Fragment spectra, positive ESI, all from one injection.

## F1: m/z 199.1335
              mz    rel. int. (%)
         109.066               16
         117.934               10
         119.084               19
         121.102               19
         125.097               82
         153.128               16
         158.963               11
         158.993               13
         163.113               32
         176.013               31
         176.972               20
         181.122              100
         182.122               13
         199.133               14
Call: Ion C11H19O3+, likely [M+H]+ of C11H18O3; structure open. Eluted at 312 s.
Fragment ions: m/z 109.066 C7H9O+ (C4H10O2 lost); m/z 119.084 C9H11+ (C2H8O3 lost); m/z 121.102 C9H13+ (C2H6O3 lost); m/z 125.097 C8H13O+ (C3H6O2 lost); m/z 153.128 C10H17O+ (CH2O2 lost); m/z 163.113 C11H15O+ (2 H2O lost); m/z 181.122 C11H17O2+ (H2O lost); m/z 199.133 C11H19O3+ (precursor)

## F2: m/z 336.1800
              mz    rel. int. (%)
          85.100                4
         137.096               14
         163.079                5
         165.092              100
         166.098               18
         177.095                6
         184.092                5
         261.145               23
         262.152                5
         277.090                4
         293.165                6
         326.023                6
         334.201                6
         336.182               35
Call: Ion formula probably C18H26NO5+. Eluted at 312 s.
Fragment ions: m/z 85.100 C6H13+; m/z 137.096 C9H13O+ (C9H13NO4 lost); m/z 165.092 C10H13O2+ (C8H13NO3 lost); m/z 336.182 C18H26NO5+ (precursor)

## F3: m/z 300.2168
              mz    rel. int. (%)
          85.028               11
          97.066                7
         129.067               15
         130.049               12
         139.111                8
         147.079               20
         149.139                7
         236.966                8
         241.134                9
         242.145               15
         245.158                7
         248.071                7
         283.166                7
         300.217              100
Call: Ion formula probably C16H30NO4+. A better scan would help confirm this. Eluted at 314 s.

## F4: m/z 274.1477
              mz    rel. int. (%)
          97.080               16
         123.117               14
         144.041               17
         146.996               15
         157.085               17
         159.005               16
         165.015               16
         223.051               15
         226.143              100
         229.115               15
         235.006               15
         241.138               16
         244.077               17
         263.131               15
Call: Low-mass fragments fit 123.117 C9H15+. Eluted at 314 s.

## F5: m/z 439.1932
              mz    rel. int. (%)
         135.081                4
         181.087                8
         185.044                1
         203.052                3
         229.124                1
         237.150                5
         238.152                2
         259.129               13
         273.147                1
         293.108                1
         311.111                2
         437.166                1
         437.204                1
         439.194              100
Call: Ion formula probably C20H32NaO9+. Eluted at 315 s.
Fragment ions: m/z 135.081 C9H11O+; m/z 181.087 C10H13O3+; m/z 203.052 C6H12NaO6+; m/z 229.124 C15H17O2+; m/z 237.150 C14H21O3+; m/z 259.129 C14H20NaO3+ (C6H12O6 lost); m/z 439.194 C20H32NaO9+ (precursor)

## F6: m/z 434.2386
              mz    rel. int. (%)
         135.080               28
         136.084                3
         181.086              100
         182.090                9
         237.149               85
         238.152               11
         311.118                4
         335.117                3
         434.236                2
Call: Ion C20H36NO9+, likely [M+NH4]+ of C20H32O9; structure open. Eluted at 316 s.
Fragment ions: m/z 135.080 C9H11O+; m/z 181.086 C10H13O3+; m/z 237.149 C14H21O3+ (C6H15NO6 lost); m/z 434.236 C20H36NO9+ (precursor)

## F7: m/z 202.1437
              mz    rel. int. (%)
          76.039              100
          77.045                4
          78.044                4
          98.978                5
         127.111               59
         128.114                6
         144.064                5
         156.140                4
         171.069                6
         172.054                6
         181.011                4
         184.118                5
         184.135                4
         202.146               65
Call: Mass differences fit C2H5NO2 to 127.111. Candidate ion formulas, none certain: C10H20NO3+ (47% of fragment height). The first would be C10H19NO3 as [M+H]+. If C10H20NO3+: assigned ions: 156.140 C9H18NO+, 127.111 C8H15O+, 76.039 C2H6NO2+. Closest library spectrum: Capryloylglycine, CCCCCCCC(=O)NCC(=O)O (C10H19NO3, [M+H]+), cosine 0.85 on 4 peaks; too weak to name it. Eluted at 317 s.

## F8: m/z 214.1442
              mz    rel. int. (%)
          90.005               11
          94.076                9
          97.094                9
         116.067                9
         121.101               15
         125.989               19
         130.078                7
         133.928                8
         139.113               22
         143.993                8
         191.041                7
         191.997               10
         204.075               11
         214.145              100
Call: Ion formula probably C11H20NO3+. Eluted at 320 s.

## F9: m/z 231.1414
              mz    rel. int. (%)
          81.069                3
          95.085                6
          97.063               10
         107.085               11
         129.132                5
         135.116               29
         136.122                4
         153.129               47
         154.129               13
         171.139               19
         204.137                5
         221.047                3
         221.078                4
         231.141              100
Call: Ion C12H23O2S+, likely [M+H]+ of C12H22O2S; structure open. Eluted at 326 s.
Possible structures for C12H22O2S [M+H]+ (probability): CC1(O)CC2C(CC1SCCO)C2(C)C (13%); other (87%)
Fragment ions: m/z 81.069 C6H9+ (C6H14O2S lost); m/z 95.085 C7H11+ (C5H12O2S lost); m/z 107.085 C8H11+ (C4H12O2S lost); m/z 135.116 C10H15+ (C2H8O2S lost); m/z 153.129 C10H17O+ (C2H6OS lost); m/z 171.139 C10H19O2+ (C2H4S lost); m/z 231.141 C12H23O2S+ (precursor)

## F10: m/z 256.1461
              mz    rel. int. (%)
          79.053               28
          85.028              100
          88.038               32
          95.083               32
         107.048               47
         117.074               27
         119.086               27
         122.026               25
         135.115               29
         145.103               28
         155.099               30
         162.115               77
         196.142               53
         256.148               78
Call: Low-mass fragments fit 119.086 C9H11+. Eluted at 326 s.

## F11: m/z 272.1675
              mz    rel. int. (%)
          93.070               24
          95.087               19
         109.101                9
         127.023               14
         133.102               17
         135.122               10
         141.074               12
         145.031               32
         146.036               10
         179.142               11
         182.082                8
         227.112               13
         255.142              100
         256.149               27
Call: Ion formula probably C14H26NO2S+. Eluted at 327 s.
Fragment ions: m/z 93.070 C7H9+ (C7H17NO2S lost); m/z 109.101 C8H13+ (C6H13NO2S lost); m/z 133.102 C10H13+ (C4H13NO2S lost); m/z 141.074 C8H13S+ (C6H13NO2 lost); m/z 145.031 C6H9O2S+ (C8H17N lost); m/z 179.142 C12H19O+ (C2H7NOS lost); m/z 227.112 C12H19O2S+ (C2H7N lost); m/z 255.142 C14H23O2S+ (NH3 lost)

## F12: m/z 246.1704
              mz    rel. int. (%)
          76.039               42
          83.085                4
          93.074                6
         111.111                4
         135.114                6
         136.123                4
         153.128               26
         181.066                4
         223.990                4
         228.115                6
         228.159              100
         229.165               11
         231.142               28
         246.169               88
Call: The ion is C12H24NO4+. A better scan would help confirm this. Eluted at 329 s.
Fragment ions: m/z 76.039 C2H6NO2+ (C10H18O2 lost); m/z 83.085 C6H11+ (C6H13NO4 lost); m/z 153.128 C10H17O+ (C2H7NO3 lost); m/z 228.159 C12H22NO3+ (H2O lost); m/z 246.169 C12H24NO4+ (precursor)

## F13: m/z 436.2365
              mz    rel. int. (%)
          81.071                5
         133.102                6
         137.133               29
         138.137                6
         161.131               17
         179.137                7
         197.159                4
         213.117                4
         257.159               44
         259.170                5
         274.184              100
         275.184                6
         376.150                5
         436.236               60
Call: Mass differences fit C6H10O5 to 274.184. Low-mass fragments fit 137.133 C10H17+, 133.102 C10H13+. Eluted at 329 s.

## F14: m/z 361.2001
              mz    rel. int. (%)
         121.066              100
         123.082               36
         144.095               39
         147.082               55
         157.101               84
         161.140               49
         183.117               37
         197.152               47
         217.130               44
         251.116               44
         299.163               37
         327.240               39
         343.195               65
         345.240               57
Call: Low-mass fragments fit 161.140 C6H17N4O+, 157.101 C12H13+, 121.066 C8H9O+. Eluted at 329 s.

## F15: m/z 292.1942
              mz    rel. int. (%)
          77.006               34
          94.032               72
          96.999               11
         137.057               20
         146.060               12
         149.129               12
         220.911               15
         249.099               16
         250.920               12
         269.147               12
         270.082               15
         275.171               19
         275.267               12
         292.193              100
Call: Candidate ion formulas, none certain: C14H30NO3S+ (31% of fragment height). Eluted at 330 s.

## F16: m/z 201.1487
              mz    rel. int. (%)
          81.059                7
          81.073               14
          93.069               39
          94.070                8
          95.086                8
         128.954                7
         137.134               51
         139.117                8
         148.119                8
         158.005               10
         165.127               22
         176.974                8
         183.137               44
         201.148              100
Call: The ion is C11H21O3+. Eluted at 332 s.

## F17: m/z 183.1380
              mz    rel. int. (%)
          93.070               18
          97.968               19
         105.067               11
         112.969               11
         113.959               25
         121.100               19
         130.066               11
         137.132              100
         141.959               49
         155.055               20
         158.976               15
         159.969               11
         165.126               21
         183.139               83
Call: Ion C11H19O2+, likely [M+H]+ of C11H18O2; structure open. Eluted at 332 s.

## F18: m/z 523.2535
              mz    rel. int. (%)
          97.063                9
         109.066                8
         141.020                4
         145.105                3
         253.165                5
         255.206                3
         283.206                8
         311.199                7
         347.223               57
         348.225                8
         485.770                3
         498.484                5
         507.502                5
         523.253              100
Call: Mass differences fit C6H8O6 to 347.223. Low-mass fragments fit 109.066 C7H9O+. Eluted at 333 s.

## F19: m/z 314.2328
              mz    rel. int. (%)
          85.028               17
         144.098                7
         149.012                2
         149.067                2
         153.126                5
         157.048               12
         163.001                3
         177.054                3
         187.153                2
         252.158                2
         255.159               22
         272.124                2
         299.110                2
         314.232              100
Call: Ion formula probably C17H32NO4+. Eluted at 334 s.
Fragment ions: m/z 85.028 C4H5O2+; m/z 157.048 C7H9O4+ (C10H23N lost); m/z 252.158 C14H22NO3+ (C3H10O lost); m/z 255.159 C14H23O4+ (C3H9N lost); m/z 314.232 C17H32NO4+ (precursor)

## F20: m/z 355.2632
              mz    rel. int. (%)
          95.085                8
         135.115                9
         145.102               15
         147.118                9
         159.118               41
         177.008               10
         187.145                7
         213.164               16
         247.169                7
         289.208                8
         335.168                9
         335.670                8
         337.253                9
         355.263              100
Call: Ion formula probably C24H35O2+. May be an in-source fragment. Eluted at 337 s.

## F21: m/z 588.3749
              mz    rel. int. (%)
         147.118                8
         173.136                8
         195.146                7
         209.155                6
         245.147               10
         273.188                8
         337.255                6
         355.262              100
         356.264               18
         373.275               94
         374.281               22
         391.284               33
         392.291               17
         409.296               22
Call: The ion is C30H54NO10+. Another ion of the same compound would help confirm this. Much of the strong signal is not assigned to this ion. Eluted at 338 s.

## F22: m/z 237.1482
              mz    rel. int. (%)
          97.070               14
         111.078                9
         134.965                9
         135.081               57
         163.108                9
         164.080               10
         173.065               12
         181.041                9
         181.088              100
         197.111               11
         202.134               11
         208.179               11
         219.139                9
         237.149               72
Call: Ion formula probably C14H21O3+. This spectrum alone may not be enough to confirm it. Much of the strong signal is not assigned to this ion. Eluted at 340 s.

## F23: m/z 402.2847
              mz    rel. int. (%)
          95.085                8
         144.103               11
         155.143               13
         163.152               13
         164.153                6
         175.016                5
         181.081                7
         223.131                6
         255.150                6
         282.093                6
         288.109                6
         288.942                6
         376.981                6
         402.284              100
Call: Low-mass fragments fit 144.103 C7H14NO2+, 95.085 C7H11+. Eluted at 341 s.

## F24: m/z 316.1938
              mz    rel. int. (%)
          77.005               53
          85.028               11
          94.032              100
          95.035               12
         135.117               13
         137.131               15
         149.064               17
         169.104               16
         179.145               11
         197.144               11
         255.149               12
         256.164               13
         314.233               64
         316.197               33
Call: Low-mass fragments fit 135.117 C10H15+. Eluted at 343 s.

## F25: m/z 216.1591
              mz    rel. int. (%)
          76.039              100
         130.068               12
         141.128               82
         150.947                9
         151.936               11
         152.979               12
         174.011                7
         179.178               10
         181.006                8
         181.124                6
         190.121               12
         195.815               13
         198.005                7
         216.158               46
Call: Ion C11H22NO3+, likely [M+H]+ of C11H21NO3; structure open. Eluted at 344 s.
Possible structures for C11H21NO3 [M+H]+ (probability): N-Nonanoylglycine, CCCCCCCCC(=O)NCC(=O)O (13%); 2-(7-methyloctanoylamino)acetic acid, CC(C)CCCCCC(=O)NCC(=O)O (in silico) (4%); CCC(C)CCCCC(=O)NCC(=O)O (in silico) (3%); other (80%)
Fragment ions: m/z 76.039 C2H6NO2+ (C9H16O lost); m/z 141.128 C9H17O+ (C2H5NO2 lost); m/z 181.124 C11H17O2+ (H2O + NH3 lost); m/z 216.158 C11H22NO3+ (precursor)

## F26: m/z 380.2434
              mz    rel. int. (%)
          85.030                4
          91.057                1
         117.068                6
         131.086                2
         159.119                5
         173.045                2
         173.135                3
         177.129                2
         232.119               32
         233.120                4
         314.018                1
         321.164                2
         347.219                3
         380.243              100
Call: Low-mass fragments fit 131.086 C10H11+, 85.030 C4H5O2+. Eluted at 346 s.

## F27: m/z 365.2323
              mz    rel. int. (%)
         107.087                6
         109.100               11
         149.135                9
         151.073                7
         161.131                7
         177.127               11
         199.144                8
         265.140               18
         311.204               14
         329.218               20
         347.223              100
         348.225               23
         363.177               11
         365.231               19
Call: Tentatively Tetrahydrocortisone, CC12CCC(O)CC1CCC1C2C(=O)CC2(C)C1CCC2(O)C(=O)CO (C21H32O5, [M+H]+). Class: Steroids and steroid derivatives. Eluted at 348 s.
Possible structures for C21H32O5 [M+H]+ (probability): Tetrahydrocortisone, CC12CCC(O)CC1CCC1C2C(=O)CC2(C)C1CCC2(O)C(=O)CO (62%); other (38%)
Fragment ions: m/z 107.087 C8H11+; m/z 161.131 C12H17+; m/z 177.127 C12H17O+ (C9H16O4 lost); m/z 347.223 C21H31O4+ (H2O lost); m/z 365.231 C21H33O5+ (precursor)

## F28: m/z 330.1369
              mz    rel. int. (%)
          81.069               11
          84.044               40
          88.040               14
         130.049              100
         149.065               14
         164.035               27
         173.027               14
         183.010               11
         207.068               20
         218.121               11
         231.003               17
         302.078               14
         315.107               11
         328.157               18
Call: Ion formula probably C15H24NO5S+. Eluted at 348 s.
Fragment ions: m/z 81.069 C6H9+; m/z 84.044 C4H6NO+; m/z 88.040 C3H6NO2+; m/z 130.049 C5H8NO3+; m/z 164.035 C8H6NO3+ (C7H18O2S lost); m/z 173.027 C7H9O3S+ (C8H15NO2 lost); m/z 183.010 C8H7O3S+ (C7H17NO2 lost); m/z 207.068 C8H15O4S+ (C7H9NO lost); m/z 218.121 C10H20NO2S+ (C5H4O3 lost)

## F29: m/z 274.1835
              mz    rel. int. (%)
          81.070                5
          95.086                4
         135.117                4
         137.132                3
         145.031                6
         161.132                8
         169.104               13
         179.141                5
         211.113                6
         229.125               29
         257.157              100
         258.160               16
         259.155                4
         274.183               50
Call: Ion formula probably C14H28NO2S+. Eluted at 351 s.
Fragment ions: m/z 81.070 C6H9+ (C8H19NO2S lost); m/z 95.086 C7H11+ (C7H17NO2S lost); m/z 145.031 C6H9O2S+ (C8H19N lost); m/z 161.132 C12H17+ (C2H11NO2S lost); m/z 169.104 C10H17S+ (C4H11NO2 lost); m/z 229.125 C12H21O2S+ (C2H7N lost); m/z 257.157 C14H25O2S+ (NH3 lost); m/z 274.183 C14H28NO2S+ (precursor)

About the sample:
Species: Mus musculus
MS platform: Bruker impact HD (Q-TOF)
Preparation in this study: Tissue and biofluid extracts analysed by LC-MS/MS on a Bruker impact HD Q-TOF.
Sample: time: embryonic day 17.5; treatment: poly(I:C) (maternal immune stimulation); material: urine
Study: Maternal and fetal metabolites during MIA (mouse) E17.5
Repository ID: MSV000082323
